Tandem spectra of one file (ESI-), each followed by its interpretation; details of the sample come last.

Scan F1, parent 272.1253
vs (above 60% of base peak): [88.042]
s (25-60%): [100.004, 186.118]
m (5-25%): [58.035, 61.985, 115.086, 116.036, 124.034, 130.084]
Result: Tentative composition C11H18N3O5-. This scan alone may not settle the call. Confidence 0.75. It comes off at 4.6 min.
Fragment ions: m/z 88.042 C3H6NO2- | m/z 100.004 C3H2NO3- | m/z 115.086 C5H11N2O-

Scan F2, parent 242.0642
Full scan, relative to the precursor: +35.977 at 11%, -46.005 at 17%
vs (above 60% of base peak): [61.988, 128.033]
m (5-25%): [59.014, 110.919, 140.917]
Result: Tentative composition C8H13NNaO6-. Another ion of the same compound would help confirm this. Confidence 0.64. It comes off at 4.7 min.
Fragment ions: m/z 59.014 C2H3O2- | m/z 128.033 C3H7NNaO3-

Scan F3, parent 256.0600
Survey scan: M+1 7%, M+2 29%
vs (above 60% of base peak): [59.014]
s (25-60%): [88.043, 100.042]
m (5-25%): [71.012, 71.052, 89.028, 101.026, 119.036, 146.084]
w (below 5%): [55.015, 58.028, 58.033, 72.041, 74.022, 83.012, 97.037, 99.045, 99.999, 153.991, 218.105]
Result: Tentative composition C8H15ClNO6-. Likely class: Organooxygen compounds. This scan alone may not settle the call. Confidence 0.71. It comes off at 4.6 min.
Fragment ions: m/z 59.014 C2H3O2- | m/z 119.036 C4H7O4- | m/z 153.991 C3H5ClNO4-

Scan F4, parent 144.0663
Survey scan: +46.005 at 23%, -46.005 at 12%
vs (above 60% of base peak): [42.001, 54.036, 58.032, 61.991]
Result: The ion is C6H10NO3-. This scan alone may not settle the call. Some main peaks are unassigned, so the spectrum may be mixed. It comes off at 4.6 min.

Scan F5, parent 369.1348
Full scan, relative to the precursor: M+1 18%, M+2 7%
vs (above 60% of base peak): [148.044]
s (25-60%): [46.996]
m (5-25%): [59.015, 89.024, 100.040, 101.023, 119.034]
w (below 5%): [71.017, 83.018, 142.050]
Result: Fragments with one fitting formula: 100.040 C4H6NO2-, 89.024 C3H5O3-, 59.015 C2H3O2-. It comes off at 4.6 min.

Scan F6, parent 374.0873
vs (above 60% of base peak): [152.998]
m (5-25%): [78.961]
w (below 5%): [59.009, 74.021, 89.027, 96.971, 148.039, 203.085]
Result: Not annotated. It comes off at 4.6 min.

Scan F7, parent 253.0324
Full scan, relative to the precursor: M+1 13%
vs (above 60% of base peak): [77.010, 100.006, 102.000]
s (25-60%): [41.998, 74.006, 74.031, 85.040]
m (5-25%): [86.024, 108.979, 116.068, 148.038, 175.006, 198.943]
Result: Fragments with one fitting formula: 86.024 C3H4NO2-, 85.040 C3H5N2O-. It comes off at 4.7 min.

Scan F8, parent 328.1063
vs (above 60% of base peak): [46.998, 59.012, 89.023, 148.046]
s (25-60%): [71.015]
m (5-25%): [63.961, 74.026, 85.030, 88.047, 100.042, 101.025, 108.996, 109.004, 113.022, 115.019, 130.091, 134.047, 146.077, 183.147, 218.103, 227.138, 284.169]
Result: Fragments with one fitting formula: 85.030 C4H5O2-, 74.026 C2H4NO2-. It comes off at 4.6 min.

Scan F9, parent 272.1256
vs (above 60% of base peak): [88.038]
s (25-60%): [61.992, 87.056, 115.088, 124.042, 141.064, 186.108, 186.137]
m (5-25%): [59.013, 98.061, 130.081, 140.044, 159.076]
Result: Tentative composition C11H18N3O5-. It comes off at 4.6 min.

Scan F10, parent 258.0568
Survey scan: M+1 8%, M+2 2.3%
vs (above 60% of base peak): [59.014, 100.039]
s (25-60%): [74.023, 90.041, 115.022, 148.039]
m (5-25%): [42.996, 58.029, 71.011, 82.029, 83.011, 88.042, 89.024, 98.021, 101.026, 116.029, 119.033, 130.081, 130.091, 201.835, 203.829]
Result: Tentative composition C8H15ClNO6-. The selected precursor is its M+2 isotope peak. Confidence 0.67. It comes off at 4.6 min.

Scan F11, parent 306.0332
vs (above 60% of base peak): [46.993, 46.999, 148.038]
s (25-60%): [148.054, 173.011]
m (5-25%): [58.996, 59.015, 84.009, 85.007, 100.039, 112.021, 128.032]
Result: Fragments with one fitting formula: 84.009 C3H2NO2-, 59.015 C2H3O2-. It comes off at 4.7 min.

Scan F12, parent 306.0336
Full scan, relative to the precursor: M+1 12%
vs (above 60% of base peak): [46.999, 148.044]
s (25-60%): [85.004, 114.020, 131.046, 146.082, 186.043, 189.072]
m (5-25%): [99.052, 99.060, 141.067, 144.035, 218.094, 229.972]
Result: Fragments with one fitting formula: 114.020 C4H4NO3-. It comes off at 4.6 min.

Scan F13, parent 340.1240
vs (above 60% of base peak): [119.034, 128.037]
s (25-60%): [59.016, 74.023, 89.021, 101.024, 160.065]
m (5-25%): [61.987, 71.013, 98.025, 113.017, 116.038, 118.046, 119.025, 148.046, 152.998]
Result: Fragments with one fitting formula: 98.025 C4H4NO2-, 74.023 C2H4NO2-, 71.013 C3H3O2-. Possible markers: 74.023 (glycinate). It comes off at 4.7 min.

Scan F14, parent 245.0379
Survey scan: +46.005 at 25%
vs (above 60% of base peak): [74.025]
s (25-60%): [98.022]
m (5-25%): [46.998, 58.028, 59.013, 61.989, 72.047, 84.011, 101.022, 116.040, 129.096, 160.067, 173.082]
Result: Fragments with one fitting formula: 74.025 C2H4NO2-, 59.013 C2H3O2-. Possible markers: 74.025 (glycinate). It comes off at 4.6 min.

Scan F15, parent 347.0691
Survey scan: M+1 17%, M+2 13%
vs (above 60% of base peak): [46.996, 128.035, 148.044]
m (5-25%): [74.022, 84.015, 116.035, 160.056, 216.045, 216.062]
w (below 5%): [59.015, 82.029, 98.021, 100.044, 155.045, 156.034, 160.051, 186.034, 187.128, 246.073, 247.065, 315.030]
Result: Fragments with one fitting formula: 128.035 C5H6NO3-, 116.035 C4H6NO3-. Ranked ion formulas (unconfirmed): C16H15N2O5S-, score 0.13. It comes off at 4.7 min.

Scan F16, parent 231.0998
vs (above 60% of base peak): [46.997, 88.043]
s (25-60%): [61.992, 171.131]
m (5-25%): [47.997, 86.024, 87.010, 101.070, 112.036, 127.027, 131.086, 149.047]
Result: Fragments with one fitting formula: 131.086 C10H11-, 87.010 C3H3O3-, 86.024 C3H4NO2-. It comes off at 4.6 min.

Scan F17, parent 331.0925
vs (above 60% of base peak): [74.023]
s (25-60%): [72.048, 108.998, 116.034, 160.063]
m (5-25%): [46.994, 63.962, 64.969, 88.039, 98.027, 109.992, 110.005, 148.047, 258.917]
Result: Fragments with one fitting formula: 88.039 C3H6NO2-, 74.023 C2H4NO2-. Possible markers: 74.023 (glycinate). It comes off at 4.6 min.

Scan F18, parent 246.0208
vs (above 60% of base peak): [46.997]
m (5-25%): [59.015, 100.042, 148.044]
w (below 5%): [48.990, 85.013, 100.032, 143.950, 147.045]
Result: Fragments with one fitting formula: 100.042 C4H6NO2-, 59.015 C2H3O2-. It comes off at 4.6 min.

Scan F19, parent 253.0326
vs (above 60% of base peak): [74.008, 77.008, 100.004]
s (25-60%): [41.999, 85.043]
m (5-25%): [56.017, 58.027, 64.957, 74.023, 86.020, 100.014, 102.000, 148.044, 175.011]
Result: Ranked ion formulas (unconfirmed): C7H13N2O4S2-, score 0.58. Top candidate: [M-H]- of C7H14N2O4S2. Under C7H13N2O4S2-: peaks explained: 148.044 C5H10NO2S-, 102.000 C3H4NOS-, 100.004 C3H2NO3-, 77.008 C2H5OS-, 74.023 C2H4NO2-, 74.008 C2H4NS-, 41.999 CNO-. It comes off at 4.6 min.

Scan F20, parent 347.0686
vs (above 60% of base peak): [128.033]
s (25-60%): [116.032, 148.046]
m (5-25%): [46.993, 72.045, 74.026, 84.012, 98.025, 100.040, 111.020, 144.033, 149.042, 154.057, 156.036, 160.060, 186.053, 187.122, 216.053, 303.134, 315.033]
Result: Fragments with one fitting formula: 100.040 C4H6NO2-, 98.025 C4H4NO2-, 74.026 C2H4NO2-, 72.045 C3H6NO-. Possible markers: 74.026 (glycinate). It comes off at 4.6 min.

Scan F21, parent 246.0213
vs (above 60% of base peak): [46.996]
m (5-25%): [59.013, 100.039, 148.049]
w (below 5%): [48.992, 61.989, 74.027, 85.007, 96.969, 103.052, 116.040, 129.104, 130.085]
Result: Fragments with one fitting formula: 59.013 C2H3O2-. Ranked ion formulas (unconfirmed): C12H8NO3S-, score 0.14. It comes off at 4.6 min.

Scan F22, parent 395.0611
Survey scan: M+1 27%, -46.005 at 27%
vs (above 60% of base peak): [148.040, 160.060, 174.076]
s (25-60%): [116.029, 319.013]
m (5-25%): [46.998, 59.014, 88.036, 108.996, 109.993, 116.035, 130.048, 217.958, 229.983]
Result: Fragments with one fitting formula: 116.035 C4H6NO3-, 59.014 C2H3O2-. It comes off at 4.6 min.

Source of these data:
Sample origin: Homo sapiens
MS platform: ABI Sciex 6600 TripleTOF
Genotype: wild type
Material: Cultured cells
Strain: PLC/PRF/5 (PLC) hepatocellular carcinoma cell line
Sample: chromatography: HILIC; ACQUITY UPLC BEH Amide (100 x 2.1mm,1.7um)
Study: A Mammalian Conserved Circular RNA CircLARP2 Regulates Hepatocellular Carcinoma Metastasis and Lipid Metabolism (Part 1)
